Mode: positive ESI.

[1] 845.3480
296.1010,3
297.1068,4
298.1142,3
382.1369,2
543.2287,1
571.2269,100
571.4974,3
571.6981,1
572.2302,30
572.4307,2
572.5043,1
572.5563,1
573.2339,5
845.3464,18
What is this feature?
[M+Na]+ of C48H54O12; a weak lead is COC(=O)C(C)=C1C(=O)C(O)C2(C)C3=C(CCC(C(=O)OC)(C4=CC5=C(CC(C(=O)OC)C6=C(C)C7=C(C)C8CC8C7(C)C(O)C6=O)C6CC6C5(C)C(O)C4=O)C13)C1CC12 or something close to it. Estimated probability 0.51. Eluted at 39.1 min.
Structure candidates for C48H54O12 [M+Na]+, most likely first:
- COC(=O)C(C)=C1C(=O)C(O)C2(C)C3=C(CCC(C(=O)OC)(C4=CC5=C(CC(C)(C(=O)OC)C6=CC7=C(C)C8CC8C7(C)C(O)C6=O)C6CC6C5(C)C(O)C4=O)C13)C1CC12 (0.30)
- COC(=O)C(C)=C1C(=O)C(O)C2(C)C3=C(CCC(C(=O)OC)(C4=CC5=C(CC(C(=O)OC)C6=C(C)C7=C(C)C8CC8C7(C)C(O)C6=O)C6CC6C5(C)C(O)C4=O)C13)C1CC12 (0.29)
- none of these (0.41)

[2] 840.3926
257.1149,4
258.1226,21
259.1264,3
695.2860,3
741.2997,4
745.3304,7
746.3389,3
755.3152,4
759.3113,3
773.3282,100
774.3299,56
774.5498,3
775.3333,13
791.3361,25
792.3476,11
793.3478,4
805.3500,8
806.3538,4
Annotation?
C48H58NO12+; most likely C48H54O12 as [M+NH4]+. No structure assigned. Another ion of the same compound would help confirm this. Estimated probability 0.73. Eluted at 39.1 min.
Assigned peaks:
- 258.1226 C16H18O3+•
- 741.2997 C46H45O9+
- 745.3304 C46H49O9+
- 755.3152 C47H47O9+
- 773.3282 C47H49O10+
- 774.3299 C47H50O10+•
- 791.3361 C47H51O11+
- 792.3476 C47H52O11+•
- 805.3500 C48H53O11+

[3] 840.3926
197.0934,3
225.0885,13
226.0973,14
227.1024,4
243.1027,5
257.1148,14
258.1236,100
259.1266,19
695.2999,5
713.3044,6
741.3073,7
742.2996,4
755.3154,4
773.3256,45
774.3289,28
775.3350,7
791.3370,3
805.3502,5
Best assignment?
Ion formula probably C48H58NO12+. Another ion of the same compound would help confirm this. Estimated probability 0.77. Eluted at 39.1 min.
Assigned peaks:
- 226.0973 C15H14O2+•
- 257.1148 C16H17O3+
- 258.1236 C16H18O3+•
- 713.3044 C45H45O8+
- 741.3073 C46H45O9+
- 755.3154 C47H47O9+
- 773.3256 C47H49O10+
- 774.3289 C46H48NO10+
- 805.3502 C48H53O11+

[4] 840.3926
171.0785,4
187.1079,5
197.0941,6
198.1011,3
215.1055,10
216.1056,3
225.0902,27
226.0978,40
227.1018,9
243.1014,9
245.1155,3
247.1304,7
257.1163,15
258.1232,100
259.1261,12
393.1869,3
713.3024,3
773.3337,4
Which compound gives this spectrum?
C48H58NO12+; most likely C48H54O12 as [M+NH4]+. No structure assigned. Another ion of the same compound would help confirm this. Estimated probability 0.73. Eluted at 39.1 min.
Assigned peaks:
- 197.0941 C14H13O+
- 215.1055 C14H15O2+
- 226.0978 C15H14O2+•
- 243.1014 C15H15O3+
- 247.1304 C15H19O3+
- 257.1163 C16H17O3+
- 258.1232 C16H18O3+•
- 773.3337 C47H49O10+

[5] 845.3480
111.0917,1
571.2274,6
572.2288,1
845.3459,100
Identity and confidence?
C48H54NaO12+; most likely C48H54O12 as [M+Na]+. No structure assigned. A better scan would help confirm this. Estimated probability 0.73. Eluted at 39.2 min.
Structure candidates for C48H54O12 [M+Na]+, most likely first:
- COC(=O)C(C)=C1C(=O)C(O)C2(C)C3=C(CCC(C(=O)OC)(C4=CC5=C(CC(C)(C(=O)OC)C6=CC7=C(C)C8CC8C7(C)C(O)C6=O)C6CC6C5(C)C(O)C4=O)C13)C1CC12 (0.29)
- COC(=O)C(C)=C1C(=O)C(O)C2(C)C3=C(CCC(C(=O)OC)(C4=CC5=C(CC(C(=O)OC)C6=C(C)C7=C(C)C8CC8C7(C)C(O)C6=O)C6CC6C5(C)C(O)C4=O)C13)C1CC12 (0.21)
- none of these (0.50)

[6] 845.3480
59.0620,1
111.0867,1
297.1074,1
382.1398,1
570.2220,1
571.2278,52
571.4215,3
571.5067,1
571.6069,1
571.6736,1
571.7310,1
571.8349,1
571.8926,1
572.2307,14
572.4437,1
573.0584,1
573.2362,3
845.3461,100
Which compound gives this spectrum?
[M+Na]+ of C48H54O12; a weak lead is COC(=O)C(C)=C1C(=O)C(O)C2(C)C3=C(CCC(C(=O)OC)(C4=CC5=C(CC(C(=O)OC)C6=C(C)C7=C(C)C8CC8C7(C)C(O)C6=O)C6CC6C5(C)C(O)C4=O)C13)C1CC12 or something close to it. Estimated probability 0.51. Eluted at 39.2 min.
Structure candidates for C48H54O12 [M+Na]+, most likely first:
- COC(=O)C(C)=C1C(=O)C(O)C2(C)C3=C(CCC(C(=O)OC)(C4=CC5=C(CC(C)(C(=O)OC)C6=CC7=C(C)C8CC8C7(C)C(O)C6=O)C6CC6C5(C)C(O)C4=O)C13)C1CC12 (0.30)
- COC(=O)C(C)=C1C(=O)C(O)C2(C)C3=C(CCC(C(=O)OC)(C4=CC5=C(CC(C(=O)OC)C6=C(C)C7=C(C)C8CC8C7(C)C(O)C6=O)C6CC6C5(C)C(O)C4=O)C13)C1CC12 (0.29)
- none of these (0.41)

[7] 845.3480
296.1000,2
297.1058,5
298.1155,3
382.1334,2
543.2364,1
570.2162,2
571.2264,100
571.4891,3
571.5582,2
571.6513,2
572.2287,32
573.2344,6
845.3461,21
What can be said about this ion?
[M+Na]+ of C48H54O12; a weak lead is COC(=O)C(C)=C1C(=O)C(O)C2(C)C3=C(CCC(C(=O)OC)(C4=CC5=C(CC(C(=O)OC)C6=C(C)C7=C(C)C8CC8C7(C)C(O)C6=O)C6CC6C5(C)C(O)C4=O)C13)C1CC12 or something close to it. Estimated probability 0.51. Eluted at 39.2 min.
Structure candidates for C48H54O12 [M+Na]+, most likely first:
- COC(=O)C(C)=C1C(=O)C(O)C2(C)C3=C(CCC(C(=O)OC)(C4=CC5=C(CC(C)(C(=O)OC)C6=CC7=C(C)C8CC8C7(C)C(O)C6=O)C6CC6C5(C)C(O)C4=O)C13)C1CC12 (0.30)
- COC(=O)C(C)=C1C(=O)C(O)C2(C)C3=C(CCC(C(=O)OC)(C4=CC5=C(CC(C(=O)OC)C6=C(C)C7=C(C)C8CC8C7(C)C(O)C6=O)C6CC6C5(C)C(O)C4=O)C13)C1CC12 (0.29)
- none of these (0.41)

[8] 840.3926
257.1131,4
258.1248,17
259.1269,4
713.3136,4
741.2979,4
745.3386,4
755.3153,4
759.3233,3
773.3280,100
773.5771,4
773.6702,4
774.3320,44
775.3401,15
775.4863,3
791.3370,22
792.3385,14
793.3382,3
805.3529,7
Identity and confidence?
C48H58NO12+; most likely C48H54O12 as [M+NH4]+. No structure assigned. Another ion of the same compound would help confirm this. Estimated probability 0.73. Eluted at 39.2 min.
Assigned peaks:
- 258.1248 C19H16N+
- 741.2979 C46H45O9+
- 745.3386 C46H49O9+
- 773.3280 C47H49O10+
- 775.3401 C47H51O10+
- 791.3370 C47H51O11+
- 792.3385 C46H50NO11+
- 805.3529 C48H53O11+

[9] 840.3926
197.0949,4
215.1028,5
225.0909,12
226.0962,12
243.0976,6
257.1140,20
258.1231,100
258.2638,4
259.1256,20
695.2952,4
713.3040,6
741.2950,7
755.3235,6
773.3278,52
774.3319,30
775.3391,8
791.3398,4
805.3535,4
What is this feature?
C48H58NO12+; most likely C48H54O12 as [M+NH4]+. No structure assigned. Another ion of the same compound would help confirm this. Estimated probability 0.73. Eluted at 39.2 min.
Assigned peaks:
- 226.0962 C15H14O2+•
- 257.1140 C16H17O3+
- 258.1231 C16H18O3+•
- 713.3040 C45H45O8+
- 773.3278 C47H49O10+
- 774.3319 C47H50O10+•
- 775.3391 C47H51O10+
- 805.3535 C48H53O11+

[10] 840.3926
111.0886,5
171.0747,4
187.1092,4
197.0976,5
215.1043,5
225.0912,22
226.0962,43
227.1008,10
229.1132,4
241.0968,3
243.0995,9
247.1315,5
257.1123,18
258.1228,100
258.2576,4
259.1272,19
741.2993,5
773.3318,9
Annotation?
C48H58NO12+; most likely C48H54O12 as [M+NH4]+. No structure assigned. Another ion of the same compound would help confirm this. Estimated probability 0.73. Eluted at 39.2 min.
Assigned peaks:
- 215.1043 C14H15O2+
- 226.0962 C15H14O2+•
- 243.0995 C15H15O3+
- 247.1315 C15H19O3+
- 258.1228 C16H18O3+•
- 741.2993 C46H45O9+
- 773.3318 C47H49O10+

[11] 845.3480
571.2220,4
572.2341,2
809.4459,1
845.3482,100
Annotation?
Ion formula probably C48H54NaO12+. A better scan would help confirm this. Eluted at 39.2 min.

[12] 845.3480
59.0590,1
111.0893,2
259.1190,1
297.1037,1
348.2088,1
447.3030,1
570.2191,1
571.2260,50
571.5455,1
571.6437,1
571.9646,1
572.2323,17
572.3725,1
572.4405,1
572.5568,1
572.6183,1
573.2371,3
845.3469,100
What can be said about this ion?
C48H54NaO12+; most likely C48H54O12 as [M+Na]+. No structure assigned. A better scan would help confirm this. Estimated probability 0.73. Eluted at 39.2 min.
Structure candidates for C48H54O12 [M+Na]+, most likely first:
- COC(=O)C(C)=C1C(=O)C(O)C2(C)C3=C(CCC(C(=O)OC)(C4=CC5=C(CC(C)(C(=O)OC)C6=CC7=C(C)C8CC8C7(C)C(O)C6=O)C6CC6C5(C)C(O)C4=O)C13)C1CC12 (0.29)
- COC(=O)C(C)=C1C(=O)C(O)C2(C)C3=C(CCC(C(=O)OC)(C4=CC5=C(CC(C(=O)OC)C6=C(C)C7=C(C)C8CC8C7(C)C(O)C6=O)C6CC6C5(C)C(O)C4=O)C13)C1CC12 (0.21)
- none of these (0.50)

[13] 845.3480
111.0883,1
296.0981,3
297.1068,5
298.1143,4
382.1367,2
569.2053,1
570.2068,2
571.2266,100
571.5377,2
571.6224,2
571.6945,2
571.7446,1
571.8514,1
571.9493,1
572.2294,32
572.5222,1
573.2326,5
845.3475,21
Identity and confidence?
[M+Na]+ of C48H54O12; a weak lead is COC(=O)C(C)=C1C(=O)C(O)C2(C)C3=C(CCC(C(=O)OC)(C4=CC5=C(CC(C(=O)OC)C6=C(C)C7=C(C)C8CC8C7(C)C(O)C6=O)C6CC6C5(C)C(O)C4=O)C13)C1CC12 or something close to it. Estimated probability 0.51. Eluted at 39.2 min.
Structure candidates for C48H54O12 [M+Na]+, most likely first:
- COC(=O)C(C)=C1C(=O)C(O)C2(C)C3=C(CCC(C(=O)OC)(C4=CC5=C(CC(C)(C(=O)OC)C6=CC7=C(C)C8CC8C7(C)C(O)C6=O)C6CC6C5(C)C(O)C4=O)C13)C1CC12 (0.30)
- COC(=O)C(C)=C1C(=O)C(O)C2(C)C3=C(CCC(C(=O)OC)(C4=CC5=C(CC(C(=O)OC)C6=C(C)C7=C(C)C8CC8C7(C)C(O)C6=O)C6CC6C5(C)C(O)C4=O)C13)C1CC12 (0.29)
- none of these (0.41)
Assigned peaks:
- 297.1068 C16H18NaO4+
- 845.3475 precursor

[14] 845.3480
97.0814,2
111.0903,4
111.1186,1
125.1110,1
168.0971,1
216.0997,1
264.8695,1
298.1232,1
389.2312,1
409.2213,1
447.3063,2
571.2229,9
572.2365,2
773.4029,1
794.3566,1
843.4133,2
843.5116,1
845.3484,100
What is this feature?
C48H54NaO12+; most likely C48H54O12 as [M+Na]+. No structure assigned. A better scan would help confirm this. Estimated probability 0.73. Eluted at 39.4 min.
Structure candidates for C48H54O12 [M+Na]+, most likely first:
- COC(=O)C(C)=C1C(=O)C(O)C2(C)C3=C(CCC(C(=O)OC)(C4=CC5=C(CC(C)(C(=O)OC)C6=CC7=C(C)C8CC8C7(C)C(O)C6=O)C6CC6C5(C)C(O)C4=O)C13)C1CC12 (0.29)
- COC(=O)C(C)=C1C(=O)C(O)C2(C)C3=C(CCC(C(=O)OC)(C4=CC5=C(CC(C(=O)OC)C6=C(C)C7=C(C)C8CC8C7(C)C(O)C6=O)C6CC6C5(C)C(O)C4=O)C13)C1CC12 (0.21)
- none of these (0.50)
Assigned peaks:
- 389.2312 C23H33O5+
- 409.2213 C22H33O7+
- 571.2229 C32H36NaO8+
- 794.3566 C47H54O11+•
- 845.3484 precursor

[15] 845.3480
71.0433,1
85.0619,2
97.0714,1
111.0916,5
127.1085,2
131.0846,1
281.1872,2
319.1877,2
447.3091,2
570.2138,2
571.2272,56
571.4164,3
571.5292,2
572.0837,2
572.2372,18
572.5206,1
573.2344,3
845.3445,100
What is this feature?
C48H54NaO12+; most likely C48H54O12 as [M+Na]+. No structure assigned. Estimated probability 0.74. Eluted at 39.4 min.
Structure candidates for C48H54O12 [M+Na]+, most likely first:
- COC(=O)C(C)=C1C(=O)C(O)C2(C)C3=C(CCC(C(=O)OC)(C4=CC5=C(CC(C)(C(=O)OC)C6=CC7=C(C)C8CC8C7(C)C(O)C6=O)C6CC6C5(C)C(O)C4=O)C13)C1CC12 (0.30)
- COC(=O)C(C)=C1C(=O)C(O)C2(C)C3=C(CCC(C(=O)OC)(C4=CC5=C(CC(C(=O)OC)C6=C(C)C7=C(C)C8CC8C7(C)C(O)C6=O)C6CC6C5(C)C(O)C4=O)C13)C1CC12 (0.29)
- none of these (0.41)

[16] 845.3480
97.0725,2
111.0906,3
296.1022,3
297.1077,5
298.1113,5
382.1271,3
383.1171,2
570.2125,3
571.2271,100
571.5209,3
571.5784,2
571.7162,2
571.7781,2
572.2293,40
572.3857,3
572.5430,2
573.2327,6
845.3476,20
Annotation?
[M+Na]+ of C48H54O12; a weak lead is COC(=O)C(C)=C1C(=O)C(O)C2(C)C3=C(CCC(C(=O)OC)(C4=CC5=C(CC(C(=O)OC)C6=C(C)C7=C(C)C8CC8C7(C)C(O)C6=O)C6CC6C5(C)C(O)C4=O)C13)C1CC12 or something close to it. Estimated probability 0.50. Eluted at 39.4 min.
Structure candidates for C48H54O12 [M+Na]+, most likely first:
- COC(=O)C(C)=C1C(=O)C(O)C2(C)C3=C(CCC(C(=O)OC)(C4=CC5=C(CC(C)(C(=O)OC)C6=CC7=C(C)C8CC8C7(C)C(O)C6=O)C6CC6C5(C)C(O)C4=O)C13)C1CC12 (0.30)
- COC(=O)C(C)=C1C(=O)C(O)C2(C)C3=C(CCC(C(=O)OC)(C4=CC5=C(CC(C(=O)OC)C6=C(C)C7=C(C)C8CC8C7(C)C(O)C6=O)C6CC6C5(C)C(O)C4=O)C13)C1CC12 (0.29)
- none of these (0.41)
Assigned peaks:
- 297.1077 C16H18NaO4+
- 845.3476 precursor

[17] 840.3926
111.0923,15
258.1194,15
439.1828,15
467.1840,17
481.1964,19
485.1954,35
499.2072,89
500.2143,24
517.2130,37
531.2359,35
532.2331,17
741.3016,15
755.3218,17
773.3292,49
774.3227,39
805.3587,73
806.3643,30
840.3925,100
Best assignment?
Ion formula probably C48H58NO12+. A better scan would help confirm this. Estimated probability 0.78. Eluted at 39.6 min.
Assigned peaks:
- 439.1828 C21H29NO9+•
- 467.1840 C30H27O5+
- 481.1964 C31H29O5+
- 485.1954 C30H29O6+
- 499.2072 C31H31O6+
- 500.2143 C31H32O6+•
- 517.2130 C23H35NO12+•
- 531.2359 C32H35O7+
- 741.3016 C46H45O9+
- 755.3218 C47H47O9+
- 773.3292 C47H49O10+
- 774.3227 C46H48NO10+
- 805.3587 C48H53O11+
- 840.3925 precursor

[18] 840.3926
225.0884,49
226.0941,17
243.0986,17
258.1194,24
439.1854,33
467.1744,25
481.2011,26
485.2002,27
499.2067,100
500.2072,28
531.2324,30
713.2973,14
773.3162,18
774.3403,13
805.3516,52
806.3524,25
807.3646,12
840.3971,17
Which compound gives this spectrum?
Ion formula probably C48H58NO12+. A better scan would help confirm this. Estimated probability 0.78. Eluted at 39.6 min.
Assigned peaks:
- 243.0986 C15H15O3+
- 439.1854 C29H27O4+
- 467.1744 C22H29NO10+•
- 485.2002 C23H33O11+
- 499.2067 C31H31O6+
- 531.2324 C32H35O7+
- 713.2973 C41H45O11+
- 774.3403 C43H52NO12+
- 805.3516 C48H53O11+
- 840.3971 precursor

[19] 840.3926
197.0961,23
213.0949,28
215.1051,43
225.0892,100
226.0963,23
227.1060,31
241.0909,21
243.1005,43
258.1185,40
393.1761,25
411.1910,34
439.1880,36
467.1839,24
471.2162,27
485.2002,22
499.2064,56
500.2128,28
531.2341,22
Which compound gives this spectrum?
Ion formula probably C48H58NO12+. Estimated probability 0.80. Eluted at 39.6 min.
Assigned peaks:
- 197.0961 C14H13O+
- 213.0949 C7H17O7+
- 215.1051 C14H15O2+
- 226.0963 C15H14O2+•
- 227.1060 C15H15O2+
- 241.0909 C8H17O8+
- 243.1005 C15H15O3+
- 258.1185 C8H20NO8+
- 411.1910 C28H27O3+
- 439.1880 C29H27O4+
- 467.1839 C30H27O5+
- 471.2162 C30H31O5+
- 485.2002 C23H33O11+
- 499.2064 C31H31O6+
- 500.2128 C23H34NO11+
- 531.2341 C32H35O7+

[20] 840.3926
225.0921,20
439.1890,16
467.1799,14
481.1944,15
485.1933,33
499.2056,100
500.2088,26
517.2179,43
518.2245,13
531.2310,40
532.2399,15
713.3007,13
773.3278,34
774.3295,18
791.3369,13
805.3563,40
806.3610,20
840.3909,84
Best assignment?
C48H58NO12+; most likely C48H54O12 as [M+NH4]+. No structure assigned. A better scan would help confirm this. Estimated probability 0.74. Eluted at 39.7 min.
Structure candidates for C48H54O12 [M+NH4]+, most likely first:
- COC(=O)C(C)=C1C(=O)C(O)C2(C)C3=C(CCC(C(=O)OC)(C4=CC5=C(CC(C)(C(=O)OC)C6=CC7=C(C)C8CC8C7(C)C(O)C6=O)C6CC6C5(C)C(O)C4=O)C13)C1CC12 (0.12)
- COC(=O)C(C)=C1C(=O)C(O)C2(C)C3=C(CCC(C(=O)OC)(C4=CC5=C(CC(C(=O)OC)C6=C(C)C7=C(C)C8CC8C7(C)C(O)C6=O)C6CC6C5(C)C(O)C4=O)C13)C1CC12 (0.11)
- none of these (0.77)
Assigned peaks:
- 439.1890 C29H27O4+
- 467.1799 C30H27O5+
- 481.1944 C23H31NO10+•
- 485.1933 C30H29O6+
- 499.2056 C31H31O6+
- 517.2179 C31H33O7+
- 518.2245 C23H36NO12+
- 531.2310 C32H35O7+
- 532.2399 C24H38NO12+
- 773.3278 C47H49O10+
- 774.3295 C46H48NO10+
- 791.3369 C47H51O11+
- 805.3563 C48H53O11+
- 806.3610 C48H54O11+•
- 840.3909 precursor

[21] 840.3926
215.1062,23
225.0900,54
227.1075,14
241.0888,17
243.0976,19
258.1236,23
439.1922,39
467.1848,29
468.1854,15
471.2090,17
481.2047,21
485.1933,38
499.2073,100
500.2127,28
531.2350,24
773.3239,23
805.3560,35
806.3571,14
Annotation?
C48H58NO12+; most likely C48H54O12 as [M+NH4]+. No structure assigned. A better scan would help confirm this. Estimated probability 0.74. Eluted at 39.7 min.
Structure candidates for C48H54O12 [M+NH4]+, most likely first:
- COC(=O)C(C)=C1C(=O)C(O)C2(C)C3=C(CCC(C(=O)OC)(C4=CC5=C(CC(C)(C(=O)OC)C6=CC7=C(C)C8CC8C7(C)C(O)C6=O)C6CC6C5(C)C(O)C4=O)C13)C1CC12 (0.12)
- COC(=O)C(C)=C1C(=O)C(O)C2(C)C3=C(CCC(C(=O)OC)(C4=CC5=C(CC(C(=O)OC)C6=C(C)C7=C(C)C8CC8C7(C)C(O)C6=O)C6CC6C5(C)C(O)C4=O)C13)C1CC12 (0.11)
- none of these (0.77)
Assigned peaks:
- 215.1062 C14H15O2+
- 241.0888 C8H17O8+
- 258.1236 C16H18O3+•
- 439.1922 C22H31O9+
- 467.1848 C30H27O5+
- 468.1854 C22H30NO10+
- 471.2090 C22H33NO10+•
- 481.2047 C24H33O10+
- 485.1933 C30H29O6+
- 499.2073 C31H31O6+
- 531.2350 C32H35O7+
- 773.3239 C47H49O10+
- 805.3560 C48H53O11+

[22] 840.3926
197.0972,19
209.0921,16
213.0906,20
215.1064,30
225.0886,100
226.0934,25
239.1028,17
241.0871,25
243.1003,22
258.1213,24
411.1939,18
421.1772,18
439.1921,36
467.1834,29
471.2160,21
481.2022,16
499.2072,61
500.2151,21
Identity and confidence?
Ion formula probably C48H58NO12+. Estimated probability 0.80. Eluted at 39.7 min.
Assigned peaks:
- 213.0906 C14H13O2+
- 215.1064 C14H15O2+
- 241.0871 C18H11N+•
- 243.1003 C15H15O3+
- 411.1939 C28H27O3+
- 421.1772 C29H25O3+
- 439.1921 C22H31O9+
- 467.1834 C30H27O5+
- 471.2160 C30H31O5+
- 499.2072 C31H31O6+
- 500.2151 C31H32O6+•

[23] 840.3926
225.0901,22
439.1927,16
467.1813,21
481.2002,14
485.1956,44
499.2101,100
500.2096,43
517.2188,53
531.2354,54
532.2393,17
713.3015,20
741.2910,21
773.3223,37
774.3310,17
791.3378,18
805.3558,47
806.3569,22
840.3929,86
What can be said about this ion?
Ion formula probably C48H58NO12+. A better scan would help confirm this. Estimated probability 0.78. Eluted at 39.7 min.
Assigned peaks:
- 439.1927 C22H31O9+
- 467.1813 C30H27O5+
- 481.2002 C31H29O5+
- 499.2101 C31H31O6+
- 500.2096 C23H34NO11+
- 517.2188 C31H33O7+
- 531.2354 C32H35O7+
- 741.2910 C42H45O12+
- 773.3223 C47H49O10+
- 774.3310 C47H50O10+•
- 791.3378 C47H51O11+
- 805.3558 C48H53O11+
- 840.3929 precursor

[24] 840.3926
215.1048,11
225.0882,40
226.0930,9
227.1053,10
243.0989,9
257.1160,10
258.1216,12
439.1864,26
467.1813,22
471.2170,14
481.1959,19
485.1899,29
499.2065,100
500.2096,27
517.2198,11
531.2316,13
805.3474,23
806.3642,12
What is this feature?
C48H58NO12+; most likely C48H54O12 as [M+NH4]+. No structure assigned. A better scan would help confirm this. Estimated probability 0.74. Eluted at 39.7 min.
Structure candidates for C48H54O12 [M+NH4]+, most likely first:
- COC(=O)C(C)=C1C(=O)C(O)C2(C)C3=C(CCC(C(=O)OC)(C4=CC5=C(CC(C)(C(=O)OC)C6=CC7=C(C)C8CC8C7(C)C(O)C6=O)C6CC6C5(C)C(O)C4=O)C13)C1CC12 (0.12)
- COC(=O)C(C)=C1C(=O)C(O)C2(C)C3=C(CCC(C(=O)OC)(C4=CC5=C(CC(C(=O)OC)C6=C(C)C7=C(C)C8CC8C7(C)C(O)C6=O)C6CC6C5(C)C(O)C4=O)C13)C1CC12 (0.11)
- none of these (0.77)
Assigned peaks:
- 215.1048 C14H15O2+
- 227.1053 C15H15O2+
- 243.0989 C15H15O3+
- 257.1160 C16H17O3+
- 439.1864 C29H27O4+
- 467.1813 C30H27O5+
- 481.1959 C31H29O5+
- 485.1899 C30H29O6+
- 499.2065 C31H31O6+
- 517.2198 C31H33O7+
- 531.2316 C32H35O7+
- 806.3642 C48H54O11+•

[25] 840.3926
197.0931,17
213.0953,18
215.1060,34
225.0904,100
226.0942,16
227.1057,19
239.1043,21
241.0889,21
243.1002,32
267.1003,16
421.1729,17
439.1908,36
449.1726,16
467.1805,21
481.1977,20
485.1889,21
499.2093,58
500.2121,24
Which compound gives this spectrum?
Ion formula probably C48H58NO12+. Estimated probability 0.70. Eluted at 39.7 min.
Assigned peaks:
- 213.0953 C7H17O7+
- 215.1060 C14H15O2+
- 227.1057 C15H15O2+
- 239.1043 C16H15O2+
- 241.0889 C8H17O8+
- 243.1002 C15H15O3+
- 267.1003 C17H15O3+
- 421.1729 C21H27NO8+•
- 449.1726 C30H25O4+
- 467.1805 C30H27O5+
- 481.1977 C31H29O5+
- 485.1889 C22H31NO11+•
- 499.2093 C31H31O6+

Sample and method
Organism: Sarcandra hainanensis
Instrument: 6520B Q-TOF LC/MS
Material: plant extract
Dataset: UPLC-MS/MS data of Sarcandra hainanensis extract
